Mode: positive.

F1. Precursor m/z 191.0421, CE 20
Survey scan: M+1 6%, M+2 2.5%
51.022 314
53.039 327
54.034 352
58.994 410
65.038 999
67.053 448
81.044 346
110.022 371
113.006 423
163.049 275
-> Best ion formula, uncertain: C9H7N2O3+. This ion alone may not settle the call. Retention time: 109 s.
Assigned peaks: 163.049 C8H7N2O2+ (CO lost); 110.022 C5H4NO2+ (C4H3NO lost); 65.038 C5H5+ (C4H2N2O3 lost); 54.034 C3H4N+ (C6H3NO3 lost); 51.022 C4H3+ (C5H4N2O3 lost)

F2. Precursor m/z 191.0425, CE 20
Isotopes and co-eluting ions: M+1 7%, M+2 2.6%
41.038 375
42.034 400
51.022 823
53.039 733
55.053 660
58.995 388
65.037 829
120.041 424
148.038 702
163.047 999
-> Best ion formula, uncertain: C9H7N2O3+. This ion alone may not settle the call. Retention time: 110 s.

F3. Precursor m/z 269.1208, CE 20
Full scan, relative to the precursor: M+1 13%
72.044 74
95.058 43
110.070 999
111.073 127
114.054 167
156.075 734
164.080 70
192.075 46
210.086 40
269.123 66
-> Likely N-Acetyl-L-carnosine, CC(=O)NCCC(=O)NC(Cc1cnc[nH]1)C(=O)O (C11H16N4O4, [M+H]+). Retention time: 111 s.
Assigned peaks: 269.123 C11H17N4O4+ precursor; 192.075 C9H10N3O2+ (C2H7NO2 lost); 164.080 C8H10N3O+ (C3H7NO3 lost); 156.075 C6H10N3O2+ (C5H7NO2 lost); 114.054 C5H8NO2+ (C6H9N3O2 lost); 110.070 C5H8N3+ histidine immonium; 95.058 C5H7N2+ (C6H10N2O4 lost); 72.044 C3H6NO+ (C8H11N3O3 lost)
Structure candidates for C11H16N4O4 [M+H]+, most likely first: N-Acetyl-L-carnosine, CC(=O)NCCC(=O)NC(Cc1cnc[nH]1)C(=O)O 0.89; not listed 0.11

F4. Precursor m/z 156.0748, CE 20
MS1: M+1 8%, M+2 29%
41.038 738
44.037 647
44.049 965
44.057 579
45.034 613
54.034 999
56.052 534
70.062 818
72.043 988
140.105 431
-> Tentatively medazomide, CN1N=C(C(N)=O)CCC1=O (C6H9N3O2, [M+H]+). A better scan would help confirm this. Retention time: 109 s.
Assigned peaks: 72.043 C3H6NO+ (C3H4N2O lost); 54.034 C3H4N+ (C3H6N2O2 lost); 45.034 C2H5O+ (C4H5N3O lost); 44.049 C2H6N+ (C4H4N2O2 lost); 41.038 C3H5+ (C3H5N3O2 lost)
Structure candidates for C6H9N3O2 [M+H]+, most likely first: medazomide, CN1N=C(C(N)=O)CCC1=O 0.68; not listed 0.32

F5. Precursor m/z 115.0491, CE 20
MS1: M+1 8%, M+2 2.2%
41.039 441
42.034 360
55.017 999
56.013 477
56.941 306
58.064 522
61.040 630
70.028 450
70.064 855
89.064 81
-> Tentatively 5,6-Dihydrouracil, O=C1CCNC(=O)N1 (C4H6N2O2, [M+H]+). Retention time: 108 s.
Assigned peaks: 70.028 C3H4NO+ (CH3NO lost); 56.013 C2H2NO+ (C2H5NO lost); 55.017 C3H3O+ (CH4N2O lost); 42.034 C2H4N+ (C2H3NO2 lost); 41.039 C3H5+ (CH2N2O2 lost)
Structure candidates for C4H6N2O2 [M+H]+, most likely first: 5,6-Dihydrouracil, O=C1CCNC(=O)N1 0.53; not listed 0.47

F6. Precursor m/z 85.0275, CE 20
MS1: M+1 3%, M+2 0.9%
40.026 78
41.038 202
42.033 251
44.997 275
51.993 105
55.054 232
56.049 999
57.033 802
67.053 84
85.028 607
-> Best ion formula, uncertain: C4H5O2+. Possibly formed in the source. Retention time: 107 s.

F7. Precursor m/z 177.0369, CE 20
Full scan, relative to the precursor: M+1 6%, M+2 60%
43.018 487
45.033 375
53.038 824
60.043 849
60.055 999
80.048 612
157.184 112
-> Best ion formula, uncertain: C6H9O6+. A better scan would help confirm this. Retention time: 109 s.
Assigned peaks: 53.038 C4H5+ (C2H4O6 lost); 45.033 C2H5O+ (C4H4O5 lost); 43.018 C2H3O+ (C4H6O5 lost)

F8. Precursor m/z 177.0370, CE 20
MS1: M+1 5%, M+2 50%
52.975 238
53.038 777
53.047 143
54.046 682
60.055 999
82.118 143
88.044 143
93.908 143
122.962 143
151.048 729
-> Best ion formula, uncertain: C6H9O6+. A better scan would help confirm this. Retention time: 109 s.
Assigned peaks: 53.038 C4H5+ (C2H4O6 lost)

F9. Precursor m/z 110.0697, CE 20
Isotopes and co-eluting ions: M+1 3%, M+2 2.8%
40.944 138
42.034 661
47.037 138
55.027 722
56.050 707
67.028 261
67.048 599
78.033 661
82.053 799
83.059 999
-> The ion is C5H8N3+. A better scan would help confirm this. Retention time: 107 s.
Assigned peaks: 83.059 C4H7N2+ (HCN lost); 67.028 C3H3N2+ (C2H5N lost); 56.050 C3H6N+ (C2H2N2 lost); 55.027 C2H3N2+ (C3H5N lost); 42.034 C2H4N+ (C3H4N2 lost)

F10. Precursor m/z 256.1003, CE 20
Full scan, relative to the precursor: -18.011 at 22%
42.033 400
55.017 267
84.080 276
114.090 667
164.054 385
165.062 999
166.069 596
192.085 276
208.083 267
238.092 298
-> Tentatively 7,8-Dihydroneopterin, N=c1nc(O)c2c([nH]1)NCC(C(O)C(O)CO)=N2 (C9H13N5O4, [M+H]+). A better scan would help confirm this. Retention time: 109 s.
Assigned peaks: 238.092 C9H12N5O3+ (H2O lost); 208.083 C8H10N5O2+ (CH4O2 lost); 192.085 C8H10N5O+ (CH2O2 + H2O lost); 164.054 C6H6N5O+ (C3H8O3 lost); 114.090 C6H12NO+ (C3H2N4O3 lost); 84.080 C5H10N+ (C4H4N4O4 lost); 55.017 C3H3O+; 42.033 C2H4N+
Structure candidates for C9H13N5O4 [M+H]+, most likely first: 7,8-Dihydroneopterin, N=c1nc(O)c2c([nH]1)NCC(C(O)C(O)CO)=N2 0.62; Nc1nc2c(c(=O)[nH]1)NCC(C(O)C(O)CO)=N2 0.16; Nc1nc2c(c(=O)[nH]1)NCN2CC(=O)C(O)CO 0.03; not listed 0.19

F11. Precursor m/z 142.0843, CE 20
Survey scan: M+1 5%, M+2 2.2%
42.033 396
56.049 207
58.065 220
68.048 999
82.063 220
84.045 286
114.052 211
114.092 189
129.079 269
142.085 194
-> Best ion formula, uncertain: C7H12NO2+. Retention time: 110 s.
Assigned peaks: 142.085 C7H12NO2+ precursor; 114.092 C6H12NO+ (CO lost); 84.045 C4H6NO+ (C3H6O lost); 82.063 C5H8N+ (C2H4O2 lost); 68.048 C4H6N+ (C3H6O2 lost); 58.065 C3H8N+ (C4H4O2 lost); 56.049 C3H6N+ (C4H6O2 lost); 42.033 C2H4N+ (C5H8O2 lost)

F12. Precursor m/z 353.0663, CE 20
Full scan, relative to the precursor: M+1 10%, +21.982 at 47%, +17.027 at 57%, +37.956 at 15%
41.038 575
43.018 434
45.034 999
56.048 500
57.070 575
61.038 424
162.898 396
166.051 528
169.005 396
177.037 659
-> The ion at 177.037 would be the monomer if this is a proton-bound dimer. Losses from the precursor: C6H8O6 to 177.037. By mass alone: 57.070 C4H9+, 56.048 C3H6N+, 45.034 C2H5O+, 43.018 C2H3O+, 41.038 C3H5+. Retention time: 109 s.

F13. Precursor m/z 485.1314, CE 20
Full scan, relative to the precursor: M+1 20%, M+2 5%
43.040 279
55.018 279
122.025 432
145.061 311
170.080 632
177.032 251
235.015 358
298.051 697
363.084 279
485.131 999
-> By mass alone: 55.018 C3H3O+. Retention time: 108 s.

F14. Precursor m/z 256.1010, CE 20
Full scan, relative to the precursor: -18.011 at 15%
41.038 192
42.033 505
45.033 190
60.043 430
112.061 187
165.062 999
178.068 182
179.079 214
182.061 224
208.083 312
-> Tentatively 7,8-Dihydroneopterin, N=c1nc(O)c2c([nH]1)NCC(C(O)C(O)CO)=N2 (C9H13N5O4, [M+H]+). Retention time: 108 s.
Assigned peaks: 208.083 C8H10N5O2+ (CH4O2 lost); 60.043 C2H6NO+ (C7H8N4O3 lost); 45.033 C2H5O+; 42.033 C2H4N+; 41.038 C3H5+
Structure candidates for C9H13N5O4 [M+H]+, most likely first: 7,8-Dihydroneopterin, N=c1nc(O)c2c([nH]1)NCC(C(O)C(O)CO)=N2 0.57; not listed 0.43

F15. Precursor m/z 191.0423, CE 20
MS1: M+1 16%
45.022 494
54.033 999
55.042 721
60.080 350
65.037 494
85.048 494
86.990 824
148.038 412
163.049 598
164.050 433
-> Best ion formula, uncertain: C9H7N2O3+. This ion alone may not settle the call. Retention time: 110 s.

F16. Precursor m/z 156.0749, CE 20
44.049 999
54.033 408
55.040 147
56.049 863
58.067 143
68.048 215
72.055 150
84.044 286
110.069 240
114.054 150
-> Best ion formula, uncertain: C6H10N3O2+. Retention time: 110 s.
Assigned peaks: 114.054 C5H8NO2+ (CH2N2 lost); 110.069 C5H8N3+ (CH2O2 lost); 84.044 C4H6NO+ (C2H4N2O lost); 68.048 C4H6N+ (C2H4N2O2 lost); 56.049 C3H6N+ (C3H4N2O2 lost); 54.033 C3H4N+ (C3H6N2O2 lost); 44.049 C2H6N+ (C4H4N2O2 lost)
Structure candidates for C6H9N3O2 [M+H]+, most likely first: medazomide, CN1N=C(C(N)=O)CCC1=O 0.21; not listed 0.79

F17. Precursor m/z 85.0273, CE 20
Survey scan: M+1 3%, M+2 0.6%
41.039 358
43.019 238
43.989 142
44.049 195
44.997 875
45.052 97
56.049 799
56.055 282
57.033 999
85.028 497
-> Best ion formula, uncertain: C4H5O2+. Possibly formed in the source. Retention time: 109 s.
Assigned peaks: 85.028 C4H5O2+ precursor; 57.033 C3H5O+ (CO lost); 44.997 CHO2+ (C3H4 lost); 43.019 C2H3O+ (C2H2O lost); 41.039 C3H5+ (CO2 lost)

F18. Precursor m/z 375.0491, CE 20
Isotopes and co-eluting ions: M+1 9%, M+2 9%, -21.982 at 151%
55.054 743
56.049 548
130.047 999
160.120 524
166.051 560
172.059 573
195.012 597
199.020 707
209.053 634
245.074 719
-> Losses from the precursor: C6H8O6 to 199.020. By mass alone: 56.049 C3H6N+, 55.054 C4H7+. Retention time: 110 s.

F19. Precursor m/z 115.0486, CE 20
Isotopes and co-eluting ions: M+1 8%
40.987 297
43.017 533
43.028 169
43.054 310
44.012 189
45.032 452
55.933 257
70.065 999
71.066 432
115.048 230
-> The ion is C4H7N2O2+. A better scan would help confirm this. Much of the strong signal is not assigned to this ion. Retention time: 108 s.

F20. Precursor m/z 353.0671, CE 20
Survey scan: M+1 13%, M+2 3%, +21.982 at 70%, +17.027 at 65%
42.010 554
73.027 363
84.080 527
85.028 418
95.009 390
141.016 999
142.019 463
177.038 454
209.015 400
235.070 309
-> Losses from the precursor: C6H8O6 to 177.038. By mass alone: 84.080 C5H10N+, 73.027 C3H5O2+. Often a marker: 84.080 (lysine or pipecolate immonium); isomers are possible. Retention time: 108 s.

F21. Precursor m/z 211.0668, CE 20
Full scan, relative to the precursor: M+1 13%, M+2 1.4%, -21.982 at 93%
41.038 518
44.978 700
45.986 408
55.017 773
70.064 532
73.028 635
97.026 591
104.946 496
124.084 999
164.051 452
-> By mass alone: 73.028 C3H5O2+, 70.064 C4H8N+, 55.017 C3H3O+, 41.038 C3H5+. Often a marker: 70.064 (proline immonium); isomers are possible. Retention time: 110 s.

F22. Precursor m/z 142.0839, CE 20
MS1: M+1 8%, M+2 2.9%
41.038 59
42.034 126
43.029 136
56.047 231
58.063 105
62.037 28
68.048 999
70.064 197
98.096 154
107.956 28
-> Likely formula C7H11NO2 ([M+H]+, ion C7H12NO2+). Class: Carboxylic acids and derivatives. Retention time: 110 s.
Assigned peaks: 98.096 C6H12N+ (CO2 lost); 70.064 C4H8N+ (C3H4O2 lost); 68.048 C4H6N+ (C3H6O2 lost); 58.063 C3H8N+ (C4H4O2 lost); 56.047 C3H6N+ (C4H6O2 lost); 42.034 C2H4N+ (C5H8O2 lost); 41.038 C3H5+ (C4H7NO2 lost)

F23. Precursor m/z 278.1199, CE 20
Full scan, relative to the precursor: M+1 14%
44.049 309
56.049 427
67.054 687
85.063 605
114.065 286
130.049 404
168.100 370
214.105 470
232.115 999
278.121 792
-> Likely formula C11H19NO7 ([M+H]+, ion C11H20NO7+). Class: Carboxylic acids and derivatives. A better scan would help confirm this. Retention time: 108 s.
Assigned peaks: 278.121 C11H20NO7+ precursor; 232.115 C10H18NO5+ (CH2O2 lost); 214.105 C10H16NO4+ (CH2O2 + H2O lost); 168.100 C9H14NO2+ (C2H6O5 lost); 130.049 C5H8NO3+ (C6H12O4 lost); 85.063 C5H9O+ (C6H11NO6 lost); 67.054 C5H7+; 56.049 C3H6N+; 44.049 C2H6N+

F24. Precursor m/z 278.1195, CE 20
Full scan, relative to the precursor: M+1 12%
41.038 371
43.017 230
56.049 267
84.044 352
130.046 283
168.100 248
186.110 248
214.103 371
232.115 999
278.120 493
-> Likely formula C11H19NO7 ([M+H]+, ion C11H20NO7+). Class: Carboxylic acids and derivatives. A better scan would help confirm this. Retention time: 108 s.
Assigned peaks: 278.120 C11H20NO7+ precursor; 232.115 C10H18NO5+ (CH2O2 lost); 186.110 C9H16NO3+ (C2H4O4 lost); 168.100 C9H14NO2+ (C2H6O5 lost); 84.044 C4H6NO+ (C7H14O6 lost); 56.049 C3H6N+; 43.017 C2H3O+; 41.038 C3H5+

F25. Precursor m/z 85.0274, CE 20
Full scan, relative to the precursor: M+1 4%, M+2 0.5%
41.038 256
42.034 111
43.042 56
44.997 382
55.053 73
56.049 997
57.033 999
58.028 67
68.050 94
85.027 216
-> Best ion formula, uncertain: C4H5O2+. Possibly formed in the source. Retention time: 108 s.
Assigned peaks: 85.027 C4H5O2+ precursor; 57.033 C3H5O+ (CO lost); 44.997 CHO2+ (C3H4 lost); 41.038 C3H5+ (CO2 lost)

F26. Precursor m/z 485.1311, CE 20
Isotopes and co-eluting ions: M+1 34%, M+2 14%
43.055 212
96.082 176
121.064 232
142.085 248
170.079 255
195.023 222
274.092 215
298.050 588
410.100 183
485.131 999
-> Losses from the precursor: C2H5NO2 to 410.100. By mass alone: 96.082 C6H10N+, 43.055 C3H7+. Retention time: 107 s.

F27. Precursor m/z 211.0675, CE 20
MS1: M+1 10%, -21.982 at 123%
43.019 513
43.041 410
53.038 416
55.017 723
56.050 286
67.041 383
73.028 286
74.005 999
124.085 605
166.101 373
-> By mass alone: 73.028 C3H5O2+, 56.050 C3H6N+, 55.017 C3H3O+, 43.019 C2H3O+. Retention time: 110 s.

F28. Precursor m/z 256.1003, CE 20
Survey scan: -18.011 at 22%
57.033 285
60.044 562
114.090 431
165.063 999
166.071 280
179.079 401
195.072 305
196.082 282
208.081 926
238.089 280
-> Tentatively 7,8-Dihydroneopterin, N=c1nc(O)c2c([nH]1)NCC(C(O)C(O)CO)=N2 (C9H13N5O4, [M+H]+). A better scan would help confirm this. Retention time: 109 s.
Assigned peaks: 238.089 C9H12N5O3+ (H2O lost); 208.081 C8H10N5O2+ (CH4O2 lost); 196.082 C7H10N5O2+ (C2H4O2 lost); 166.071 C6H8N5O+ (C3H6O3 lost); 60.044 C2H6NO+ (C7H8N4O3 lost); 57.033 C3H5O+ (C6H9N5O3 lost)
Structure candidates for C9H13N5O4 [M+H]+, most likely first: 7,8-Dihydroneopterin, N=c1nc(O)c2c([nH]1)NCC(C(O)C(O)CO)=N2 0.63; Nc1nc2c(c(=O)[nH]1)NCC(C(O)C(O)CO)=N2 0.16; Nc1nc2c(c(=O)[nH]1)NCN2CC(=O)C(O)CO 0.03; not listed 0.18

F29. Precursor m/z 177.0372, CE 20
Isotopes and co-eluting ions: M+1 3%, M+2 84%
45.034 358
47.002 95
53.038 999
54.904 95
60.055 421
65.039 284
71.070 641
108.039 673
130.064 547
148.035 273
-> Best ion formula, uncertain: C6H9O6+. A better scan would help confirm this. Retention time: 110 s.
Assigned peaks: 65.039 C5H5+ (CH4O6 lost); 53.038 C4H5+ (C2H4O6 lost); 45.034 C2H5O+ (C4H4O5 lost)

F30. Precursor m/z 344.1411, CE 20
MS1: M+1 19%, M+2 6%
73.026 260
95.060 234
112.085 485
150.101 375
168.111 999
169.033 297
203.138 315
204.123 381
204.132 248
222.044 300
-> Losses from the precursor: C6H8O6 to 168.111. By mass alone: 73.026 C3H5O2+. Retention time: 111 s.

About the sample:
Source: Homo sapiens
Mass spectrometer: Bruker TIMS tof MS
Material: urine
Extract: FASP filtrate
Sample metadata: chromatography: Reversed phase; Bruker Intensity Solo 1.8 C18-2 (2.1 × 100 mm 1.8 μm 90 Å); factor: Metabolite peak Area; sample source: Urine
Study: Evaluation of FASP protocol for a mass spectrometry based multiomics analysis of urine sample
